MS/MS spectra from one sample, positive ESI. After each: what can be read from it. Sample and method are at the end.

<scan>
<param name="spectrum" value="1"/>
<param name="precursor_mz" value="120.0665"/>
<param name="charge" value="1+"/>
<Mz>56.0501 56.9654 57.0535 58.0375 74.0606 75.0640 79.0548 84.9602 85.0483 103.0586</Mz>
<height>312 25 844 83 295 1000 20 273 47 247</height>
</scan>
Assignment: Precursor loses CH2O2 to 74.0606, CH2O2 + H2O to 56.0501. Small ions: 74.0606 C3H8NO+, 56.0501 C3H6N+. Retention time: 182 s.

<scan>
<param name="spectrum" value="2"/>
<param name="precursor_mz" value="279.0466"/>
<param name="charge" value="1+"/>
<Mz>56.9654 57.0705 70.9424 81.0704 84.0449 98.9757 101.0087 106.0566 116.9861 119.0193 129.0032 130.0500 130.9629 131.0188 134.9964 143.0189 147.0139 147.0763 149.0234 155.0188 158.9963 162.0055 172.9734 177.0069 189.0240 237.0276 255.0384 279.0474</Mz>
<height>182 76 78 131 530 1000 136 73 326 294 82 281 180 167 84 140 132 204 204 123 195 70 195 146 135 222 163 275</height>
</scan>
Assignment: Small ions: 81.0704 C6H9+, 57.0705 C4H9+. Retention time: 184 s.

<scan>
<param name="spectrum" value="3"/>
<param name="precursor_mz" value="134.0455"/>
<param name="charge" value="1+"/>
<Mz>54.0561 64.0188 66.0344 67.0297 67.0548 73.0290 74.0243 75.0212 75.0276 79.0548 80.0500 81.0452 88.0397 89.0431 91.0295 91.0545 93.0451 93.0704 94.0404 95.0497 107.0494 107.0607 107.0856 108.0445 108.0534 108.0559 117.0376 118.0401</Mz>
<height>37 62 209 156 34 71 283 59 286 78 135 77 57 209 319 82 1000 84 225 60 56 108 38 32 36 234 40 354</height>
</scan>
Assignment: Precursor loses C2H4O2 to 74.0243. Small ions: 91.0295 C5H3N2+, 74.0243 C2H4NO2+, 66.0344 C4H4N+. Retention time: 185 s.

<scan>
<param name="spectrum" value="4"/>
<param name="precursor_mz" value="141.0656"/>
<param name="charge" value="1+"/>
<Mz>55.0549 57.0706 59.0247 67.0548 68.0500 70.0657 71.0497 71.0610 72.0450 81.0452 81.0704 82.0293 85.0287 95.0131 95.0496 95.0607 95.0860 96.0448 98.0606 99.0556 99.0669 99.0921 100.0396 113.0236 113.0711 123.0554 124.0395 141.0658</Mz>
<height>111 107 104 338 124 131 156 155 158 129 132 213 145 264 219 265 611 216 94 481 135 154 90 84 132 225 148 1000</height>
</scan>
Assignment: Precursor loses H2O to 123.0554, C2H2O to 99.0556, CH3NO to 96.0448, CH2O2 to 95.0607. Assigned ions: 99.0556 C4H7N2O+, 95.0607 C5H7N2+, 67.0548 C5H7+. The ion is C6H9N2O2+. Retention time: 190 s.

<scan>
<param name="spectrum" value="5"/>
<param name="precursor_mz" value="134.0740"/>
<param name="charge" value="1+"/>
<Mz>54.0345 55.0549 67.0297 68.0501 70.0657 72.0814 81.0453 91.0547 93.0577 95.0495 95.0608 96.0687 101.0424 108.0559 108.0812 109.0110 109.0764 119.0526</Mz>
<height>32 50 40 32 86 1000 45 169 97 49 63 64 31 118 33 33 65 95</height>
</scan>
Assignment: Small ions: 91.0547 C7H7+, 72.0814 C4H10N+, 70.0657 C4H8N+. Retention time: 191 s.

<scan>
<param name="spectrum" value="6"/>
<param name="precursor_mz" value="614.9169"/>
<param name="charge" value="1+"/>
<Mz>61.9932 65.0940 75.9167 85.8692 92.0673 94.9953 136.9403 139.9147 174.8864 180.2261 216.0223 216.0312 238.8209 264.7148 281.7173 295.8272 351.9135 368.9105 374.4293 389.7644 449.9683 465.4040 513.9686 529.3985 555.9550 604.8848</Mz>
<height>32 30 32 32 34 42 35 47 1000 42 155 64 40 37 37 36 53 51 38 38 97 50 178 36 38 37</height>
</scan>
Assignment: Likely inorganic or metal-containing ion. Retention time: 201 s.

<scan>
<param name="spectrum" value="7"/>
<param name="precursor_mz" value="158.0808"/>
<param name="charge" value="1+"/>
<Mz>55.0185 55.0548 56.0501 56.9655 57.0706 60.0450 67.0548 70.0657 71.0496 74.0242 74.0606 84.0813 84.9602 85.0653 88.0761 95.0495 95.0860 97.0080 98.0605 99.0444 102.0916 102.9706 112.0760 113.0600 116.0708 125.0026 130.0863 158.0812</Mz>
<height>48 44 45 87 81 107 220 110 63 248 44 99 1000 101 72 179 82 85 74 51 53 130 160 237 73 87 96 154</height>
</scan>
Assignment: Precursor loses CH3NO to 113.0600, CH2O2 to 112.0760. The ion is C7H12NO3+. Retention time: 201 s.

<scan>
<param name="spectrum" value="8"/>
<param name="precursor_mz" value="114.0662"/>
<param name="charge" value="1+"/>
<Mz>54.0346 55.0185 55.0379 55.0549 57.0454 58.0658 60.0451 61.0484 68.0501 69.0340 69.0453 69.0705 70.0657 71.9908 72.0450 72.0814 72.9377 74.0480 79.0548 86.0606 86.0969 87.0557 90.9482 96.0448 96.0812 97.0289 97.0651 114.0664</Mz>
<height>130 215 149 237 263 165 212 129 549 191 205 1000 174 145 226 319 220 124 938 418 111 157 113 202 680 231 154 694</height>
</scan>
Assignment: Precursor loses HCN to 87.0557, CH3NO to 69.0453. Likely formula C4H7N3O ([M+H]+, ion C4H8N3O+). Retention time: 202 s.

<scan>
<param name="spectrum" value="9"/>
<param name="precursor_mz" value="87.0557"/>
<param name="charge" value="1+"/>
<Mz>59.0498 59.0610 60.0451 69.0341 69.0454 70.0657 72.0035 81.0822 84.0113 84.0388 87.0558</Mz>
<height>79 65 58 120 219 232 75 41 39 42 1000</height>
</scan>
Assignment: Precursor loses H2O to 69.0454, HCN to 60.0451, CO to 59.0610. Small ions: 69.0454 C3H5N2+, 59.0610 C2H7N2+, 59.0498 C3H7O+. Retention time: 205 s.

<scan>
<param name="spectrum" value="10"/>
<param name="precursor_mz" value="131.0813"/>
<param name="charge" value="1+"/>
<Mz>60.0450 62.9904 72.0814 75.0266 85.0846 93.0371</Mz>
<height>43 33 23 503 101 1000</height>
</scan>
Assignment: Best ion formula, uncertain: C5H11N2O2+. This ion alone may not settle the call. Much of the strong signal is not assigned to this ion. Retention time: 208 s.

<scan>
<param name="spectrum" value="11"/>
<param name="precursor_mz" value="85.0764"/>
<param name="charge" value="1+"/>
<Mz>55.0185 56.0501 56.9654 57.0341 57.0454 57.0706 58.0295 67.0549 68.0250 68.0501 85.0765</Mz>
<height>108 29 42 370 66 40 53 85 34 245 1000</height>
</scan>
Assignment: Precursor loses NH3 to 68.0501, C2H4 to 57.0454. Small ions: 68.0501 C4H6N+, 57.0706 C4H9+, 57.0454 C2H5N2+. Retention time: 208 s.

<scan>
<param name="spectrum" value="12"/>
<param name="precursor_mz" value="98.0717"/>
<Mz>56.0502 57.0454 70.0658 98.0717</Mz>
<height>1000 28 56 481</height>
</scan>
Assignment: Likely formula C4H7N3 ([M+H]+, ion C4H8N3+). Retention time: 211 s.

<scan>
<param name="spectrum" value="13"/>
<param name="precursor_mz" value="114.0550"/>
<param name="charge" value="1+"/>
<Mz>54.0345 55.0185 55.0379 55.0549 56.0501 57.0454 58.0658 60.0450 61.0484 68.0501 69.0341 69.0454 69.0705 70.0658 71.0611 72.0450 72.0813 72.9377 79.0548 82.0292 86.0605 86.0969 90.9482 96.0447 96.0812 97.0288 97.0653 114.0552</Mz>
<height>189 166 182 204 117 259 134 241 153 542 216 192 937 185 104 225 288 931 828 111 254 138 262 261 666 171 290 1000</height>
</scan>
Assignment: Precursor loses H2O to 96.0447, CO to 86.0605, C2H2O to 72.0450, CH2O2 to 68.0501. Best ion formula, uncertain: C5H8NO2+. Retention time: 213 s.

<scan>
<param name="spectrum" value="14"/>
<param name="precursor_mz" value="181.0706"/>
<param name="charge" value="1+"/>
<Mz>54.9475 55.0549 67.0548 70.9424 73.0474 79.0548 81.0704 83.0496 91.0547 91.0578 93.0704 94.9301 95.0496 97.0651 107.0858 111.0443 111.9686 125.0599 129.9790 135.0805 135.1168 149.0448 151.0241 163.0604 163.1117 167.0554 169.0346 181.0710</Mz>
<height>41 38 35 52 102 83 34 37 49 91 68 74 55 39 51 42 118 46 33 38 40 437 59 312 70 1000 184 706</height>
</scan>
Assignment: Likely siloxane background ion. Retention time: 215 s.

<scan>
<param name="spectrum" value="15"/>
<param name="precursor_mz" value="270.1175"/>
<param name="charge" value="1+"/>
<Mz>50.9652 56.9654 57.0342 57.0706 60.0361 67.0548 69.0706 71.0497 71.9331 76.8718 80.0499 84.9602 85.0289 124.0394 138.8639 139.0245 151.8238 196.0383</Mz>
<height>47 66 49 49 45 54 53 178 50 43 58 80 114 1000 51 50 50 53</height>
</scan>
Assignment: Small ions: 124.0394 C6H6NO2+, 85.0289 C4H5O2+, 71.0497 C4H7O+. Retention time: 218 s.

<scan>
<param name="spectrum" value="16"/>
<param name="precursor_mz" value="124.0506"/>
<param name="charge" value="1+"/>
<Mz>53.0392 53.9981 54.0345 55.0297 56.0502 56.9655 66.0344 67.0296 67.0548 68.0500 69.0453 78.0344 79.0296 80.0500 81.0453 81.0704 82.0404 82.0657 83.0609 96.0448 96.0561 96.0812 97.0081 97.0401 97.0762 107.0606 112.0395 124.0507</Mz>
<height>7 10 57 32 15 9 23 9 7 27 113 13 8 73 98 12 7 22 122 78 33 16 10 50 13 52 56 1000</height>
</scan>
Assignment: Precursor loses HCN to 97.0401, CO to 96.0561, HNCO to 81.0453. Best ion formula, uncertain: C5H6N3O+. The call may need more than this one scan. Retention time: 224 s.
Candidates for C5H5N3O [M+H]+, with the chance of each: Pyrazinamide, NC(=O)c1cnccn1 (27%); something else (73%)

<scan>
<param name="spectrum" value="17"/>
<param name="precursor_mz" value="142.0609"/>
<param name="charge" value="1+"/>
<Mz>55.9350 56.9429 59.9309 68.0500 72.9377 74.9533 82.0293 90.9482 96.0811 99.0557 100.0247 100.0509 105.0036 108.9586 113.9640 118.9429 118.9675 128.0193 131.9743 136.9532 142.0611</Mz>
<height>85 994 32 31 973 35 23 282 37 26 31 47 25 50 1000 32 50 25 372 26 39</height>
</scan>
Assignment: Likely inorganic or metal-containing ion. Retention time: 227 s.

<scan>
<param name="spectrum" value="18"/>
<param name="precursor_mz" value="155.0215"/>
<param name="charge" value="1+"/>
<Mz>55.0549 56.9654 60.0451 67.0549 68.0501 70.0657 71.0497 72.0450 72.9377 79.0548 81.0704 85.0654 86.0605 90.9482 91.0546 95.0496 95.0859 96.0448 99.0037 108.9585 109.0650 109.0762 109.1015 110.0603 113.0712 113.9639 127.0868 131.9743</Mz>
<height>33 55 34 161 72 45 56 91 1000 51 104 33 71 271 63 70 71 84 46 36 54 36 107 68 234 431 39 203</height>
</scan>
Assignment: Best ion formula, uncertain: C4H8KN2O2+. This ion alone may not settle the call. Much of the strong signal is not assigned to this ion. Retention time: 233 s.

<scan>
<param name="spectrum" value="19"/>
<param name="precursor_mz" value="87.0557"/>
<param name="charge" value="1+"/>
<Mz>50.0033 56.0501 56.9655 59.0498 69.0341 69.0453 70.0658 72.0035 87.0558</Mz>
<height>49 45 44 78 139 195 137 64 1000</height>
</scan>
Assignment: Precursor loses H2O to 69.0453. Small ions: 69.0453 C3H5N2+, 59.0498 C3H7O+, 56.0501 C3H6N+. Retention time: 242 s.

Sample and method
Species: Arabidopsis thaliana
Mass spectrometer: Q Exactive
Method: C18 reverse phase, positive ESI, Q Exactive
Genotype: wild type (Col)
Setting: ambient light
Material: leaves
Extract: methanol-water (1:1)
Treatment: wounding
Time: 0 h after wounding
Project: Athaliana WT mutant 0-6h positive mode
MassIVE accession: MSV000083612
